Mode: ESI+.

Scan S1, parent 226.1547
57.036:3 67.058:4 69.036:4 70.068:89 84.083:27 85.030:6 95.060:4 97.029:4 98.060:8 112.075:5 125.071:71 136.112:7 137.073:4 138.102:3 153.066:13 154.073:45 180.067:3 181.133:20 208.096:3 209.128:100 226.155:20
Likely formula C11H19N3O2 ([M+H]+, ion C11H20N3O2+). Likely class: Carboxylic acids and derivatives. Eluted at 87 s.
Possible structures for C11H19N3O2 [M+H]+ (probability): NCCCCC1NC(=O)C2CCCN2C1=O: 30% | other: 70%
Peaks: 226.155 C11H20N3O2+ precursor | 209.128 C11H17N2O2+ loss of NH3 | 181.133 C10H17N2O+ loss of CH3NO | 154.073 C7H10N2O2+• | 153.066 C7H9N2O2+ loss of C4H11N | 136.112 C9H14N+ loss of C2H6N2O2 | 125.071 C6H9N2O+ | 112.075 C6H10NO+ | 98.060 C5H8NO+ | 95.060 C5H7N2+

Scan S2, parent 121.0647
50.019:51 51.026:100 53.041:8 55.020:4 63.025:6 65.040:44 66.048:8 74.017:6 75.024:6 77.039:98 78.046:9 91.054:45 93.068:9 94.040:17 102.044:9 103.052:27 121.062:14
Ion formula C8H9O+; adduct and structure open. Another ion of the same compound would help confirm this. Eluted at 88 s.

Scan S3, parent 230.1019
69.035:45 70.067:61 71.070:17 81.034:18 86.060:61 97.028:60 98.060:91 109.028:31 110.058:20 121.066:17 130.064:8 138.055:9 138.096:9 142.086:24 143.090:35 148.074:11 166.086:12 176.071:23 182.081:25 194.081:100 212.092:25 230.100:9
Ion formula probably C10H16NO5+. Eluted at 91 s.
Peaks: 230.100 C10H16NO5+ precursor | 212.092 C10H14NO4+ loss of H2O | 194.081 C10H12NO3+ loss of 2 H2O | 182.081 C9H12NO3+ loss of CH4O2 | 176.071 C10H10NO2+ loss of 3 H2O | 166.086 C9H12NO2+ loss of CH2O2 + H2O | 142.086 C7H12NO2+ loss of C3H4O3 | 138.055 C7H8NO2+ loss of C3H8O3 | 121.066 C8H9O+ | 109.028 C6H5O2+ | 98.060 C5H8NO+ | 97.028 C5H5O2+ | 86.060 C4H8NO+ | 81.034 C5H5O+

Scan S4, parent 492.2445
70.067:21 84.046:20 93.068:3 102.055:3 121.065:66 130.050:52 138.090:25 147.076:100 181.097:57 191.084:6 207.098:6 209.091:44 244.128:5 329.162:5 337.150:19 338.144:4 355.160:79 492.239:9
Likely formula C23H33N5O7 ([M+H]+, ion C23H34N5O7+). Eluted at 91 s.
Possible structures for C23H33N5O7 [M+H]+ (probability): NC(=O)CCC(NC(=O)C1CCCN1C(=O)C(N)CCC(=O)NCCc1ccc(O)cc1)C(=O)O (in silico): 12% | other: 88%
Peaks: 355.160 C15H23N4O6+ | 337.150 C15H21N4O5+ | 244.128 C10H18N3O4+ | 207.098 C7H15N2O5+ | 181.097 C9H13N2O2+ | 147.076 C5H11N2O3+ | 130.050 C5H8NO3+ | 121.065 C8H9O+

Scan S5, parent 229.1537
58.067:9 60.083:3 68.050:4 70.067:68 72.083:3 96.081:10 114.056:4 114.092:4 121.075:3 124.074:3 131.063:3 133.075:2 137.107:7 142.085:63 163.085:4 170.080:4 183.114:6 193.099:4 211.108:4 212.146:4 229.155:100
Ion formula C11H21N2O3+; adduct and structure open. Likely class: Carboxylic acids and derivatives. This scan alone may not settle the call. Eluted at 92 s.
Possible structures for C11H20N2O3 [M]+ (probability): Tmap, CC(C(=O)N1CCCC1C(=O)[O-])[N+](C)(C)C: 30% | other: 70%
Peaks: 229.155 C11H21N2O3+ precursor | 142.085 C7H12NO2+ loss of C4H9NO | 137.107 C8H13N2+ loss of C3H8O3 | 114.092 C6H12NO+ | 114.056 C5H8NO2+ | 96.081 C6H10N+ | 68.050 C4H6N+

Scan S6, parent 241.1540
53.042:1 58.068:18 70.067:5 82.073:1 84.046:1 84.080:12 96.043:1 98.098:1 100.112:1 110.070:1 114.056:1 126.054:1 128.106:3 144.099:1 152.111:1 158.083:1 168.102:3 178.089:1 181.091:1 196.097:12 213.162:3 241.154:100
Ion formula probably C12H21N2O3+. The call may need more than this one scan. Eluted at 92 s.

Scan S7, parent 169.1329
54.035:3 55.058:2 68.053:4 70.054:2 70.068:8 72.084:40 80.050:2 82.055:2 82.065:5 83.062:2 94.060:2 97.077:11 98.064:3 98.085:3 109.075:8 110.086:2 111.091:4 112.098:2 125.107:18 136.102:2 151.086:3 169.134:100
Ion formula probably C9H17N2O+. Another ion of the same compound would help confirm this. Eluted at 94 s.

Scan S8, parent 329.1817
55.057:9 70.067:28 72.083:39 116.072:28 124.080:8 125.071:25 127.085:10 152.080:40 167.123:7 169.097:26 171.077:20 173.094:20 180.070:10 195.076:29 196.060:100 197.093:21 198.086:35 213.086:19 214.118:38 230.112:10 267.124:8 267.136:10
[M+H]+ of C14H24N4O5; a weak lead is Val-Asn-Pro, CC(C)C(N)C(=O)NC(CC(N)=O)C(=O)N1CCCC1C(=O)O or something close to it. Eluted at 95 s.
Possible structures for C14H24N4O5 [M+H]+ (probability): Val-Asn-Pro, CC(C)C(N)C(=O)NC(CC(N)=O)C(=O)N1CCCC1C(=O)O: 29% | other: 71%
Peaks: 230.112 C9H16N3O4+ loss of C5H9NO | 214.118 C9H16N3O3+ | 213.086 C9H13N2O4+ | 198.086 C8H12N3O3+ | 197.093 C9H13N2O3+ | 196.060 C9H10NO4+ | 195.076 C9H11N2O3+ | 173.094 C10H11N3+• | 171.077 C7H11N2O3+ | 169.097 C8H13N2O2+ | 127.085 C6H11N2O+ | 125.071 C6H9N2O+

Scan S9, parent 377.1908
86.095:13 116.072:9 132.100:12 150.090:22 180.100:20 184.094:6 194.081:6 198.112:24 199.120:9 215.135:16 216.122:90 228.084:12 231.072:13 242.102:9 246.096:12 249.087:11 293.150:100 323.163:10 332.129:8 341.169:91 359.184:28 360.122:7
Likely formula C16H28N2O8 ([M+H]+, ion C16H29N2O8+). Likely class: Carboxylic acids and derivatives. Eluted at 98 s.
Possible structures for C16H28N2O8 [M+H]+ (probability): CC(C)C(NCC(=O)C(O)C(O)C(O)CO)C(=O)N1CCCC1C(=O)O (in silico): 9% | CC(C)C(NCC1(O)OC(CO)C(O)C1O)C(=O)N1CCCC1C(=O)O (in silico): 5% | other: 86%
Peaks: 359.184 C16H27N2O7+ loss of H2O | 341.169 C16H25N2O6+ loss of 2 H2O | 293.150 C15H21N2O4+ loss of CH8O4 | 246.096 C10H16NO6+ | 242.102 C11H16NO5+ | 231.072 C9H13NO6+• | 216.122 C10H18NO4+ | 198.112 C10H16NO3+ | 194.081 C10H12NO3+ | 150.090 C9H12NO+

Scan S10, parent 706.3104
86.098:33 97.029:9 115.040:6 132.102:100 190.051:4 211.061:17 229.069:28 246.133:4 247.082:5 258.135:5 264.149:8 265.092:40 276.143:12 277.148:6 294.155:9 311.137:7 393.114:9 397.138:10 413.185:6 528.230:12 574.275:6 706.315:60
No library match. Formula: undetermined. Small ions: 132.102 C6H14NO2+, 97.029 C5H5O2+. Eluted at 98 s.

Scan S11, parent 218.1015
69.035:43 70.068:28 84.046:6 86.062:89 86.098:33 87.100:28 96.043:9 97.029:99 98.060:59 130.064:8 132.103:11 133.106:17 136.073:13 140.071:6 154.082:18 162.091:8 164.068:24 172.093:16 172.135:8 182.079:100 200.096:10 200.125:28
Ion formula C9H16NO5+; adduct and structure open. Another ion of the same compound would help confirm this. Eluted at 99 s.

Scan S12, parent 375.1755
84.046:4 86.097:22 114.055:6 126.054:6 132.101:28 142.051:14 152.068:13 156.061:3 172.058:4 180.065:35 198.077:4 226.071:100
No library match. Formula: undetermined. Small ions: 142.051 C6H8NO3+, 114.055 C5H8NO2+, 86.097 C5H12N+. Commonly read as 86.097 (leucine or isoleucine immonium), though other structures fit. Eluted at 100 s.

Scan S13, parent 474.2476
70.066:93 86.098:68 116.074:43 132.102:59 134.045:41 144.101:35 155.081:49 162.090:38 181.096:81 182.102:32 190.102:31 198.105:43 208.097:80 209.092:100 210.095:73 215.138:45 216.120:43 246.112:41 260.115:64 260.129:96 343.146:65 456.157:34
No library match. Formula: undetermined. Small ions: 70.066 C4H8N+. Commonly read as 70.066 (proline immonium), though other structures fit. Eluted at 100 s.

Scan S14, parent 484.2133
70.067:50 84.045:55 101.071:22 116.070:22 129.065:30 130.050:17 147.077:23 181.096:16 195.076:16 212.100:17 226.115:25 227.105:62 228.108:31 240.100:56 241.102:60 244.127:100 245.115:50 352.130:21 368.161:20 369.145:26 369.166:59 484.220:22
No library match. Formula candidates: C18H34N3O12+, score 0.08. Small ions: 130.050 C5H8NO3+, 129.065 C5H9N2O2+, 116.070 C5H10NO2+, 101.071 C4H9N2O+, 84.045 C4H6NO+. Commonly read as 84.045 (glutamate or glutamine fragment), though other structures fit. Eluted at 100 s.

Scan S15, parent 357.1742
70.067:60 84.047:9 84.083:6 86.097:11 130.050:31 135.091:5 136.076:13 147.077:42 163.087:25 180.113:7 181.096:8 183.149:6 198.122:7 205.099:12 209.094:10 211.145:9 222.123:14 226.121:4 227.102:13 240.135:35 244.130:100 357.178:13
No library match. Formula: undetermined. Small ions: 130.050 C5H8NO3+, 86.097 C5H12N+. Eluted at 103 s.

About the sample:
Source given for the study: vinegar
Instrument: Agilent 5977B,  TripleTOF5600
Material: commercial vinegar
Dataset: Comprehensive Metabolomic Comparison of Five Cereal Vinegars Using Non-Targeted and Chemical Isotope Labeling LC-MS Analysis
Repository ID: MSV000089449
